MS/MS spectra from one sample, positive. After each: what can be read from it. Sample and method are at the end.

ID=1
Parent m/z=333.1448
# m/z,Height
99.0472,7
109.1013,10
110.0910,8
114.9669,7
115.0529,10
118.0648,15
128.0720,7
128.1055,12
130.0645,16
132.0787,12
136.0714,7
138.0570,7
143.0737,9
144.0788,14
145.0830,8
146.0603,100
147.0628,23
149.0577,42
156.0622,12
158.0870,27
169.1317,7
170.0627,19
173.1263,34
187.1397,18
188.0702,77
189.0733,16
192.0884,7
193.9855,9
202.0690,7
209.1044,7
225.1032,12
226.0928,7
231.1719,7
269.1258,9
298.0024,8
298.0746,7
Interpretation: Tentative composition C17H21N2O5+. Likely class: Carboxylic acids and derivatives. RT = 127 s.
Candidates for C17H20N2O5 [M+H]+, with the chance of each: CC(CCC(=O)NC(Cc1c[nH]c2ccccc12)C(=O)O)C(=O)O 15%; Boc-Trp(For)-OH, CC(C)(C)OC(=O)NC(Cc1cn(C=O)c2ccccc12)C(=O)O 4%; CCOC(=O)CCC(=O)NC(Cc1c[nH]c2ccccc12)C(=O)O 3%; none of these 78%

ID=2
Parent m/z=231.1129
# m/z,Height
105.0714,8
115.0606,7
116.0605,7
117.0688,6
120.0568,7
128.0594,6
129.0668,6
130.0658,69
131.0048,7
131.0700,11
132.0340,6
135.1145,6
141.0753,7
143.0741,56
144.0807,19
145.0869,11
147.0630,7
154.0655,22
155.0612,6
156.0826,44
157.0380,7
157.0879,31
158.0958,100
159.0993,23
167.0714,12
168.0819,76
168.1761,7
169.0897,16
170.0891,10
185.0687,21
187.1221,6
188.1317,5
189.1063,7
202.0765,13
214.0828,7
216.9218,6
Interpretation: Composition C13H15N2O2+; not identified further. This scan alone may not settle the call. RT = 131 s

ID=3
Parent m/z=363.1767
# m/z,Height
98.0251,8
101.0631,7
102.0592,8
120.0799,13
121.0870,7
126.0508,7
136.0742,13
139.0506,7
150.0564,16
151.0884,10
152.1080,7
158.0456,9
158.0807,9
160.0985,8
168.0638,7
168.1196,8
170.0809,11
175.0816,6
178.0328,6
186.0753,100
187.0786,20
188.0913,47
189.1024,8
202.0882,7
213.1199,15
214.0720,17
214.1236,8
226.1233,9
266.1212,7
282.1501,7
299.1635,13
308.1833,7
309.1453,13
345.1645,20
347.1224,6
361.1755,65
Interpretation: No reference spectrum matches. No formula scored well. Mass differences fit 3 H2O to 309.1453. Fragments with one fitting formula: 170.0809 C8H12NO3+, 158.0807 C7H12NO3+, 158.0456 C7H4N5+, 139.0506 C6H7N2O2+. RT = 137 s

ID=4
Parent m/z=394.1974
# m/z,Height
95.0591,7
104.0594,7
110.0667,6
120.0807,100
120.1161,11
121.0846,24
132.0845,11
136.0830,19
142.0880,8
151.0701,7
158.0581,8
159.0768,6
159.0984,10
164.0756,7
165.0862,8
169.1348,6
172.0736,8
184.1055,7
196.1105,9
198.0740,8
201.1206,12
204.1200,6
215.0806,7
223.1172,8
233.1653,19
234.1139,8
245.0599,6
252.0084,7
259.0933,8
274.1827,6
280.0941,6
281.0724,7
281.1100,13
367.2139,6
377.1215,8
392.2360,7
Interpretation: Tentative composition C19H28N3O6+. RT = 140 s.
Candidates for C19H27N3O6 [M+H]+, with the chance of each: Leu-Phe-Asp, CC(C)CC(N)C(=O)NC(Cc1ccccc1)C(=O)NC(CC(=O)O)C(=O)O 21%; Ile-Phe-Asp, CCC(C)C(N)C(=O)NC(Cc1ccccc1)C(=O)NC(CC(=O)O)C(=O)O 3%; none of these 76%

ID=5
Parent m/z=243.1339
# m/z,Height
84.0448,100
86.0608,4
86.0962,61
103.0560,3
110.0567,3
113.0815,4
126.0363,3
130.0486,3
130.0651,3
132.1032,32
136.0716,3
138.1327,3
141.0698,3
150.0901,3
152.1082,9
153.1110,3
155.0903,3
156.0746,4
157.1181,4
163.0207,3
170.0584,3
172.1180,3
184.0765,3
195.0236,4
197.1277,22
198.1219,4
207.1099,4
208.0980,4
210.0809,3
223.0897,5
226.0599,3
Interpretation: Composition C11H19N2O4+; not identified further. Likely class: Carboxylic acids and derivatives. This scan alone may not settle the call. RT = 141 s

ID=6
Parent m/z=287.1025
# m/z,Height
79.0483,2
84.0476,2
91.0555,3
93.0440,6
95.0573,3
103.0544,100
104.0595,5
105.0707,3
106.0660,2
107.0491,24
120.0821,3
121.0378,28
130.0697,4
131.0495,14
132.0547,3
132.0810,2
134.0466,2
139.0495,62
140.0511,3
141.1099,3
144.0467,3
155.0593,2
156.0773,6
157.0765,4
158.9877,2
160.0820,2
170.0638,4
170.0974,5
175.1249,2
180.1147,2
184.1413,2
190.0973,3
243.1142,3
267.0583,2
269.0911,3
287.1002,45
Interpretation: Ion C15H15N2O4+, likely [M+H]+ of C15H14N2O4; structure open. RT = 141 s

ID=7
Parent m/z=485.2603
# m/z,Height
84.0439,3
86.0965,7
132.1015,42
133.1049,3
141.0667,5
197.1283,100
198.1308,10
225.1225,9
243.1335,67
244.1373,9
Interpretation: Tentative composition C22H37N4O8+. Likely class: Carboxylic acids and derivatives. RT = 141 s

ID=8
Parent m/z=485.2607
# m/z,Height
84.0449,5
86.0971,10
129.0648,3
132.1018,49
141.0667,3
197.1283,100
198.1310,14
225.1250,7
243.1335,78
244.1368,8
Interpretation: Tentative composition C22H37N4O8+. Likely class: Carboxylic acids and derivatives. RT = 142 s

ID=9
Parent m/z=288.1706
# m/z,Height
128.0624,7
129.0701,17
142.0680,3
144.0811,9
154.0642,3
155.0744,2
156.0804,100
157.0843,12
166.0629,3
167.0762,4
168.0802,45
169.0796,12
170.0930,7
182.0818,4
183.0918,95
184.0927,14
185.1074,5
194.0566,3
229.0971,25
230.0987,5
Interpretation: Tentative composition C16H22N3O2+. RT = 157 s

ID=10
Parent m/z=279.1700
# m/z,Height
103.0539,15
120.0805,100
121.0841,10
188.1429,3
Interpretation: Tentatively 2-[[(2S)-2-amino-3-phenylpropanoyl]amino]hexanoic acid, CCCCC(NC(=O)C(N)Cc1ccccc1)C(=O)O or a related isomer (C15H22N2O3, [M+H]+). Likely class: Carboxylic acids and derivatives. RT = 158 s

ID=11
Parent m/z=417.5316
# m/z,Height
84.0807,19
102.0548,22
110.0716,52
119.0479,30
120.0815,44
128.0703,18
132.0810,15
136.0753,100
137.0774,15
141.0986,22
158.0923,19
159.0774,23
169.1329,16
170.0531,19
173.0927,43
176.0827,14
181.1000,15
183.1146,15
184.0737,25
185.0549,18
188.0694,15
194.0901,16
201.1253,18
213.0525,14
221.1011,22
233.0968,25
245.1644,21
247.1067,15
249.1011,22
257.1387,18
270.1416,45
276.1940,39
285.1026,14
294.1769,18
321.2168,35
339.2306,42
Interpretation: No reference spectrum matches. No formula scored well. Fragments with one fitting formula: 158.0923 C6H12N3O2+, 136.0753 C8H10NO+, 128.0703 C6H10NO2+, 102.0548 C4H8NO2+, 84.0807 C5H10N+. RT = 164 s

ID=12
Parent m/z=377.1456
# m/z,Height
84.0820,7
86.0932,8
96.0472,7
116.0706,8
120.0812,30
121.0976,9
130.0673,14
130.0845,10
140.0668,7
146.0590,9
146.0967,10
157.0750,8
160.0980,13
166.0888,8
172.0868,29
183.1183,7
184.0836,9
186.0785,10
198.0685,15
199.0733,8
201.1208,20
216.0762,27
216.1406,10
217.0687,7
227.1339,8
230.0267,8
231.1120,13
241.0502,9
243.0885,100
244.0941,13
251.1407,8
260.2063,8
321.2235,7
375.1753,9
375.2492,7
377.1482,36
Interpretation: Tentatively Riboflavin, Cc1cc2nc3c(=O)[nH]c(=O)nc-3n(CC(O)C(O)C(O)CO)c2cc1C (C17H20N4O6, [M+H]+). Likely class: Pteridines and derivatives. RT = 168 s.
Candidates for C17H20N4O6 [M+H]+, with the chance of each: Riboflavin, Cc1cc2nc3c(=O)[nH]c(=O)nc-3n(CC(O)C(O)C(O)CO)c2cc1C 58%; Cc1ccc2c(nc3c(=O)[nH]c(=O)nc-3n2CC(O)C(O)C(O)CO)c1C 11%; none of these 31%

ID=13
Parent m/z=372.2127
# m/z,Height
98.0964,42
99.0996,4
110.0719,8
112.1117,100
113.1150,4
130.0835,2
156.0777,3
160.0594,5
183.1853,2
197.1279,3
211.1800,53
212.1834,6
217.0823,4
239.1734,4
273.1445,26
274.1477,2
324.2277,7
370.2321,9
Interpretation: Tentative composition C17H30N3O6+. This ion alone may not settle the call. RT = 169 s

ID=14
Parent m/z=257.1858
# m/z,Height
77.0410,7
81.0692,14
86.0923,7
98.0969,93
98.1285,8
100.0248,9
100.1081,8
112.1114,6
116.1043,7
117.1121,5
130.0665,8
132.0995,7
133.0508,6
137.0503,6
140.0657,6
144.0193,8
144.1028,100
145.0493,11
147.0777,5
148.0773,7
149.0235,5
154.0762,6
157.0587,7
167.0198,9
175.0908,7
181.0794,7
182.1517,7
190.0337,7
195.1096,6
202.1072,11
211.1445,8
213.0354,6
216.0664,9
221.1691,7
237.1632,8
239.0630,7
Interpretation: Tentative composition C13H25N2O3+. RT = 170 s

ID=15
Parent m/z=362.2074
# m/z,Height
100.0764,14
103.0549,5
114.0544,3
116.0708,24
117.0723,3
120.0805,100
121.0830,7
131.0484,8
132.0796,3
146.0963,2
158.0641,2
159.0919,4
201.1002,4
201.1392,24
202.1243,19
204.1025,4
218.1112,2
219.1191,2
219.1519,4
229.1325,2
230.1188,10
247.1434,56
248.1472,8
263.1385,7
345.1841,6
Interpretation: Tentatively Val-Phe-Pro, CC(C)C(N)C(=O)NC(Cc1ccccc1)C(=O)N1CCCC1C(=O)O or a related isomer (C19H27N3O4, [M+H]+). Likely class: Carboxylic acids and derivatives. RT = 175 s.
Candidates for C19H27N3O4 [M+H]+, with the chance of each: Val-Phe-Pro, CC(C)C(N)C(=O)NC(Cc1ccccc1)C(=O)N1CCCC1C(=O)O 7%; Phe-Val-Pro, CC(C)C(NC(=O)C(N)Cc1ccccc1)C(=O)N1CCCC1C(=O)O 5%; none of these 88%

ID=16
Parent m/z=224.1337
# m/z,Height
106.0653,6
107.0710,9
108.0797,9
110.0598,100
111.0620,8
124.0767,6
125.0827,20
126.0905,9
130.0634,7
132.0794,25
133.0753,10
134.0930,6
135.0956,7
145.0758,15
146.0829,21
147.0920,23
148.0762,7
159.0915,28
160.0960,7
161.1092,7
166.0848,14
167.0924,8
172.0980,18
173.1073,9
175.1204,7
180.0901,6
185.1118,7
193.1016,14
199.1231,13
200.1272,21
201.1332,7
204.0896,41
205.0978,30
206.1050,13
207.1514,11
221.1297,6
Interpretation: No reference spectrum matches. No formula scored well. RT = 178 s

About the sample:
Species: Mus musculus
Instrument: impact
Extract: methanol-water (1:1)
Method: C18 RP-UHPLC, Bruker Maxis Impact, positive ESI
Health: healthy
Material: caecum tissue
Study: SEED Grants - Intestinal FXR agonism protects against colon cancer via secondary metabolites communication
